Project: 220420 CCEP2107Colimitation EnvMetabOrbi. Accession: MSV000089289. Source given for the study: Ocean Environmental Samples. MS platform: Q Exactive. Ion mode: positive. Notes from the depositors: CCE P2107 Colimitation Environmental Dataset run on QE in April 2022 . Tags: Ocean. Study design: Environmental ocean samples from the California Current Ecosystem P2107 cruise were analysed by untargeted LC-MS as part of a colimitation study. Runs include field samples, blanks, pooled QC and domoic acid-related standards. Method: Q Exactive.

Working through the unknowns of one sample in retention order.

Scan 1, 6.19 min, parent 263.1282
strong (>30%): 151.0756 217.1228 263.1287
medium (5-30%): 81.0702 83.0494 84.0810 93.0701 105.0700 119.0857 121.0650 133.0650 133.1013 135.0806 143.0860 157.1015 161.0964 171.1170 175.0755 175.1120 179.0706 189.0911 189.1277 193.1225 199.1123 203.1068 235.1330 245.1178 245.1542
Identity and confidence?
Neutral losses: CO to 235.1330, CH2O2 to 217.1228, C2H4O2 to 203.1068, C2H2O3 to 189.1277. By mass alone: 171.1170 C13H15+, 157.1015 C12H13+, 151.0756 C9H11O2+, 143.0860 C11H11+, 135.0806 C9H11O+, 133.1013 C10H13+, 121.0650 C8H9O+, 119.0857 C9H11+, 105.0700 C8H9+, 93.0701 C7H9+, 84.0810 C5H10N+, 83.0494 C5H7O+, 81.0702 C6H9+. Often a marker: 84.0810 (lysine or pipecolate immonium); isomers are possible.

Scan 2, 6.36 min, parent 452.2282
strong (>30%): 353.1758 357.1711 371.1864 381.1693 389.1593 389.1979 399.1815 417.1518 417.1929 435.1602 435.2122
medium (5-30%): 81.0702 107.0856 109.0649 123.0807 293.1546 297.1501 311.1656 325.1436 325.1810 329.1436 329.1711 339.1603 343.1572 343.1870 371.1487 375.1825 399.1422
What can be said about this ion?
C23H34NO8+; most likely C23H30O8 as [M+NH4]+. No structure assigned. Estimated probability 0.95.
Fragment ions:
399.1815 C23H27O6+
389.1593 C21H25O7+
381.1693 C23H25O5+
371.1864 C22H27O5+
371.1487 C21H23O6+
357.1711 C21H25O5+
353.1758 C22H25O4+
339.1603 C21H23O4+
325.1810 C21H25O3+
325.1436 C20H21O4+
293.1546 C20H21O2+
123.0807 C8H11O+
109.0649 C7H9O+
107.0856 C8H11+
81.0702 C6H9+

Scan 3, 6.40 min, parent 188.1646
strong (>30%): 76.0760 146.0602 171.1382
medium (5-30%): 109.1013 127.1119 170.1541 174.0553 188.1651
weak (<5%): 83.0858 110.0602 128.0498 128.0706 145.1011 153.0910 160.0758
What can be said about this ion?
[M+H]+ of C10H21NO2; a weak lead is NAE 8:0, CCCCCCCC(=O)NCCO or something close to it. Estimated probability 0.52.
Ranked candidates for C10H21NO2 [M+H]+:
NAE 8:0, CCCCCCCC(=O)NCCO: 0.38
N-(3-hydroxypropyl)heptanamide, CCCCCCC(=O)NCCCO (in silico): 0.04
none of these: 0.58
Fragment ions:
188.1651 C10H22NO2+ (precursor)
171.1382 C10H19O2+
170.1541 C10H20NO+
127.1119 C8H15O+
109.1013 C8H13+
76.0760 C3H10NO+

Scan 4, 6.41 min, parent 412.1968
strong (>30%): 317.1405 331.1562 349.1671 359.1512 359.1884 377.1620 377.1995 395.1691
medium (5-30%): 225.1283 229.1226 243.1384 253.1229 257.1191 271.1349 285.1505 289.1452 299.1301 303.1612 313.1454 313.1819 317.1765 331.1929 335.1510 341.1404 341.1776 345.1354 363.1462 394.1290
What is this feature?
Ion formula C20H30NO8+; adduct and structure open. This scan alone may not settle the call.

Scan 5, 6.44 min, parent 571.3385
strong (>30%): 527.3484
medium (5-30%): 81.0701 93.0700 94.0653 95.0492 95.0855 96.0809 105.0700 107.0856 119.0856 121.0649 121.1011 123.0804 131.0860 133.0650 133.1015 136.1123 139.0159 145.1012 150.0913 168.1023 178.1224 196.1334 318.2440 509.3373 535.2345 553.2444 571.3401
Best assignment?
C32H47N2O7+; most likely C32H46N2O7 as [M+H]+. No structure assigned. This scan alone may not settle the call. Estimated probability 0.82.
Fragment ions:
571.3401 C32H47N2O7+ (precursor)
527.3484 C31H47N2O5+
509.3373 C31H45N2O4+
318.2440 C20H32NO2+
196.1334 C11H18NO2+
178.1224 C11H16NO+
168.1023 C9H14NO2+
150.0913 C9H12NO+
145.1012 C11H13+
136.1123 C9H14N+
133.1015 C10H13+
133.0650 C9H9O+
131.0860 C10H11+
123.0804 C8H11O+
121.1011 C9H13+
121.0649 C8H9O+
119.0856 C9H11+
107.0856 C8H11+
105.0700 C8H9+
96.0809 C6H10N+
95.0855 C7H11+
95.0492 C6H7O+
94.0653 C6H8N+
93.0700 C7H9+
81.0701 C6H9+

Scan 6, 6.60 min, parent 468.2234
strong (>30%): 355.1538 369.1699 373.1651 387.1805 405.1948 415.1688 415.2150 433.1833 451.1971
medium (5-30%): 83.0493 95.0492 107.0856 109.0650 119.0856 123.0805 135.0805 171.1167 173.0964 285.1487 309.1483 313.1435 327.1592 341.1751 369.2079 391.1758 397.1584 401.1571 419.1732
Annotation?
C23H34NO9+; most likely C23H30O9 as [M+NH4]+. No structure assigned. Estimated probability 0.91.
Fragment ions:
451.1971 C23H31O9+
391.1758 C21H27O7+
387.1805 C22H27O6+
373.1651 C21H25O6+
369.1699 C22H25O5+
355.1538 C21H23O5+
341.1751 C21H25O4+
327.1592 C20H23O4+
309.1483 C20H21O3+
285.1487 C18H21O3+
173.0964 C12H13O+
171.1167 C13H15+
135.0805 C9H11O+
123.0805 C8H11O+
119.0856 C9H11+
109.0650 C7H9O+
107.0856 C8H11+
95.0492 C6H7O+
83.0493 C5H7O+

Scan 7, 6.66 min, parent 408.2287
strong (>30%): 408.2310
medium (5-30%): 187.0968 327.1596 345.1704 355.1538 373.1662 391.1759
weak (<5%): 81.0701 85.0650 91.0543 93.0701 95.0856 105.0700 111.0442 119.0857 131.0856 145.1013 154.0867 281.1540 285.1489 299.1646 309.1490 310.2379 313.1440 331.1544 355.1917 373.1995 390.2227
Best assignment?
By mass alone: 154.0867 C8H12NO2+, 145.1013 C11H13+, 131.0856 C10H11+, 119.0857 C9H11+, 111.0442 C6H7O2+, 105.0700 C8H9+, 95.0856 C7H11+, 93.0701 C7H9+, 91.0543 C7H7+, 85.0650 C5H9O+, 81.0701 C6H9+. Often a marker: 91.0543 (benzyl or tropylium); isomers are possible.

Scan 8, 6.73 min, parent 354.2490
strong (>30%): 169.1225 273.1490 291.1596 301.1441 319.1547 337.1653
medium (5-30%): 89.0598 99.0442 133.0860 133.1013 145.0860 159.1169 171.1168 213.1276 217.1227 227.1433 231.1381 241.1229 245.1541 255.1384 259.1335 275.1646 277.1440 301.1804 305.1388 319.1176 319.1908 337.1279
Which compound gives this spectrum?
C16H36NO7+; most likely C16H32O7 as [M+NH4]+. No structure assigned. Some main peaks are unassigned, so the spectrum may be mixed.

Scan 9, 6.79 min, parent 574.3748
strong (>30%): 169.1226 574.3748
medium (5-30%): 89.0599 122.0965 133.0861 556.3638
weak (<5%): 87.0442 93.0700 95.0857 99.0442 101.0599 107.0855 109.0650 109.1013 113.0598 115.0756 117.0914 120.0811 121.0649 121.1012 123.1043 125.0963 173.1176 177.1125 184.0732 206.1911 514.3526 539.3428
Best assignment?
Ion formula probably C33H52NO7+. This scan alone may not settle the call. Estimated probability 0.76.
Fragment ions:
574.3748 C33H52NO7+ (precursor)
556.3638 C33H50NO6+
514.3526 C31H48NO5+
169.1226 C10H17O2+
122.0965 C8H12N+
120.0811 C8H10N+
107.0855 C8H11+
101.0599 C5H9O2+
99.0442 C5H7O2+
93.0700 C7H9+
87.0442 C4H7O2+

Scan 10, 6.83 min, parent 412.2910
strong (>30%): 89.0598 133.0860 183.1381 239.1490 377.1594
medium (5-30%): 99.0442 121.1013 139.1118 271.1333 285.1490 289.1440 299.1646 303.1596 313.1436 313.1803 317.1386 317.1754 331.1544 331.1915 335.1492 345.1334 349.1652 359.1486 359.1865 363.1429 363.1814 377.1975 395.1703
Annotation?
C19H42NO8+; most likely C19H38O8 as [M+NH4]+. No structure assigned. This scan alone may not settle the call. Estimated probability 0.93.
Fragment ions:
239.1490 C10H23O6+
183.1381 C11H19O2+
139.1118 C9H15O+
133.0860 C6H13O3+
121.1013 C9H13+
99.0442 C5H7O2+
89.0598 C4H9O2+

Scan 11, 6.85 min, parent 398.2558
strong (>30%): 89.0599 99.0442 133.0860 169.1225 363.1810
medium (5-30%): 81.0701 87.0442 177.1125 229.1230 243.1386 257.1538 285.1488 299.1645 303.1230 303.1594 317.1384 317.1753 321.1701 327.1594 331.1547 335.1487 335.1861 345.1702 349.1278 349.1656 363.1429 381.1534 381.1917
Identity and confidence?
By mass alone: 169.1225 C10H17O2+, 133.0860 C6H13O3+, 99.0442 C5H7O2+, 89.0599 C4H9O2+, 87.0442 C4H7O2+, 81.0701 C6H9+. Often a marker: 133.0860 (polyethylene glycol unit), 89.0599 (polyethylene glycol unit); isomers are possible.

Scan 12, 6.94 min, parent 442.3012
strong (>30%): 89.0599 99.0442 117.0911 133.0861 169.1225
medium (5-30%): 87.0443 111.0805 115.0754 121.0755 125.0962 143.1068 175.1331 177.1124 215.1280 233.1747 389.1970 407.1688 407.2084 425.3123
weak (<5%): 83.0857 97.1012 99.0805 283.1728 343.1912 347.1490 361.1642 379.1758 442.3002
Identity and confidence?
C20H44NO9+; most likely C20H40O9 as [M+NH4]+. No structure assigned. Estimated probability 0.90.
Fragment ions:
442.3002 C20H44NO9+ (precursor)
233.1747 C12H25O4+
215.1280 C11H19O4+
177.1124 C8H17O4+
175.1331 C9H19O3+
169.1225 C10H17O2+
143.1068 C8H15O2+
133.0861 C6H13O3+
125.0962 C8H13O+
117.0911 C6H13O2+
115.0754 C6H11O2+
111.0805 C7H11O+
99.0805 C6H11O+
99.0442 C5H7O2+
89.0599 C4H9O2+
87.0443 C4H7O2+
83.0857 C6H11+

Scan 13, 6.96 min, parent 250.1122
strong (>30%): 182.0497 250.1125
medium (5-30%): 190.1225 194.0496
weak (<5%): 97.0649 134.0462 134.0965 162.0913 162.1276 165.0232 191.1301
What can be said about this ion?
[M+H]+ of C11H15N5S, probably N-(3-methylbut-2-enyl)-2-methylsulfanyl-7H-purin-6-amine, CSc1nc(NCC=C(C)C)c2[nH]cnc2n1. Class: Imidazopyrimidines. Estimated probability 0.76.
Ranked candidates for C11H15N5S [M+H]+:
N-(3-methylbut-2-enyl)-2-methylsulfanyl-7H-purin-6-amine, CSc1nc(NCC=C(C)C)c2[nH]cnc2n1: 0.76
none of these: 0.24
Fragment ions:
250.1125 C11H16N5S+ (precursor)
194.0496 C7H8N5S+ (*CNc1nc(SC)nc2nc[nH]c12)
182.0497 C6H8N5S+ (*Nc1nc(SC)nc2nc[nH]c12)

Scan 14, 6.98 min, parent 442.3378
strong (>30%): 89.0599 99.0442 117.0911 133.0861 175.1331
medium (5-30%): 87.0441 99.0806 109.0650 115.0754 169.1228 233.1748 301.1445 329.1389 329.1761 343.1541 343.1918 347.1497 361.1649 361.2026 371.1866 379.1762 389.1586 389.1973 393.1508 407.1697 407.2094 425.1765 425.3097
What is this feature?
[M+NH4]+ of C21H44O8; a weak lead is PPG (7), CC(O)COC(C)COC(C)COC(C)COC(C)COC(C)COC(C)CO or something close to it. Estimated probability 0.55.
Ranked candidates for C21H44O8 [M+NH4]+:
PPG (7), CC(O)COC(C)COC(C)COC(C)COC(C)COC(C)COC(C)CO: 0.08
OCCCOCCCOCCCOCCCOCCCOCCCOCCCO: 0.03
none of these: 0.89
Fragment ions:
233.1748 C12H25O4+
175.1331 C9H19O3+
169.1228 C10H17O2+
133.0861 C6H13O3+
117.0911 C6H13O2+
115.0754 C6H11O2+
109.0650 C7H9O+
99.0806 C6H11O+
99.0442 C5H7O2+
89.0599 C4H9O2+
87.0441 C4H7O2+

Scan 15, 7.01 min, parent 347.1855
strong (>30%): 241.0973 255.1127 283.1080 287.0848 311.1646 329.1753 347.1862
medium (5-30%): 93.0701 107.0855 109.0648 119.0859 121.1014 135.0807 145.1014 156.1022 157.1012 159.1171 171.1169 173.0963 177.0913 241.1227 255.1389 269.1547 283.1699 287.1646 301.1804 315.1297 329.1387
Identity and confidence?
Ion formula C20H27O5+; adduct and structure open. Estimated probability 0.97.
Fragment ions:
347.1862 C20H27O5+ (precursor)
329.1753 C20H25O4+
311.1646 C20H23O3+
301.1804 C19H25O3+
287.1646 C18H23O3+
283.1699 C19H23O2+
269.1547 C18H21O2+
255.1389 C17H19O2+
241.1227 C16H17O2+
177.0913 C11H13O2+
173.0963 C12H13O+
171.1169 C13H15+
159.1171 C12H15+
157.1012 C12H13+
145.1014 C11H13+
135.0807 C9H11O+
121.1014 C9H13+
119.0859 C9H11+
109.0648 C7H9O+
107.0855 C8H11+
93.0701 C7H9+

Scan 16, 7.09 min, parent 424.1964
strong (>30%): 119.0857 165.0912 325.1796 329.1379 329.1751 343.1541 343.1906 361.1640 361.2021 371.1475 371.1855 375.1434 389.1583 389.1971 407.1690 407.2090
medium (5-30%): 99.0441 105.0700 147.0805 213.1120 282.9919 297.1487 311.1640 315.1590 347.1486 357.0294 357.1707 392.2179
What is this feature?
C21H30NO8+; most likely C21H26O8 as [M+NH4]+. No structure assigned. Estimated probability 0.88.
Fragment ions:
375.1434 C20H23O7+
361.1640 C20H25O6+
347.1486 C19H23O6+
343.1541 C20H23O5+
329.1751 C20H25O4+
329.1379 C19H21O5+
315.1590 C19H23O4+
311.1640 C20H23O3+
297.1487 C19H21O3+
213.1120 C11H17O4+
165.0912 C10H13O2+
147.0805 C10H11O+
119.0857 C9H11+
105.0700 C8H9+
99.0441 C5H7O2+

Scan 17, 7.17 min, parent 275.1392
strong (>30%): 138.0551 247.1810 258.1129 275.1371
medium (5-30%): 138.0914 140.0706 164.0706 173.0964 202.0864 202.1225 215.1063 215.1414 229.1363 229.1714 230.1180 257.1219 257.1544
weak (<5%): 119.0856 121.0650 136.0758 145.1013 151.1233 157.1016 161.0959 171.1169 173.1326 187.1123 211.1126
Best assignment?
C15H19N2O3+; most likely C15H18N2O3 as [M+H]+. No structure assigned. Estimated probability 0.81.
Fragment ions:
275.1371 C15H19N2O3+ (precursor)
258.1129 C15H16NO3+
230.1180 C14H16NO2+
215.1063 C14H15O2+
202.1225 C13H16NO+
202.0864 C12H12NO2+
187.1123 C13H15O+
173.0964 C12H13O+
171.1169 C13H15+
164.0706 C9H10NO2+
161.0959 C11H13O+
157.1016 C12H13+
151.1233 C9H15N2+
145.1013 C11H13+
140.0706 C7H10NO2+
138.0914 C8H12NO+
138.0551 C7H8NO2+
136.0758 C8H10NO+
121.0650 C8H9O+
119.0856 C9H11+

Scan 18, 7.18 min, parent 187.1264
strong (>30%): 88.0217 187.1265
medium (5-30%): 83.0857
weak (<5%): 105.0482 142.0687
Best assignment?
[M+H]+ of C9H18N2S, probably 3-cyclohexyl-1,1-dimethylthiourea, CN(C)C(=S)NC1CCCCC1. Estimated probability 0.76.
Ranked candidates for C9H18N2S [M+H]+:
3-cyclohexyl-1,1-dimethylthiourea, CN(C)C(=S)NC1CCCCC1: 0.76
none of these: 0.24
Fragment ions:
187.1265 C9H19N2S+ (precursor)
142.0687 C7H12NS+
88.0217 C3H6NS+
83.0857 C6H11+ (*C1CCCCC1)

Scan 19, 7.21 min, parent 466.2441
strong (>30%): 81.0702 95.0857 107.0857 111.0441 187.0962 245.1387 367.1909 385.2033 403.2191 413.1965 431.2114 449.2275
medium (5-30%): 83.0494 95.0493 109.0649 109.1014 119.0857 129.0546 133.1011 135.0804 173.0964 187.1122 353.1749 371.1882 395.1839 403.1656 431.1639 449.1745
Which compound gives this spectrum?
C24H36NO8+; most likely C24H32O8 as [M+NH4]+. No structure assigned. Estimated probability 0.95.
Fragment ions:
413.1965 C24H29O6+
367.1909 C23H27O4+
353.1749 C22H25O4+
245.1387 C12H21O5+
187.1122 C13H15O+
187.0962 C9H15O4+
173.0964 C12H13O+
135.0804 C9H11O+
133.1011 C10H13+
129.0546 C6H9O3+
119.0857 C9H11+
111.0441 C6H7O2+
109.1014 C8H13+
109.0649 C7H9O+
107.0857 C8H11+
95.0857 C7H11+
95.0493 C6H7O+
83.0494 C5H7O+
81.0702 C6H9+
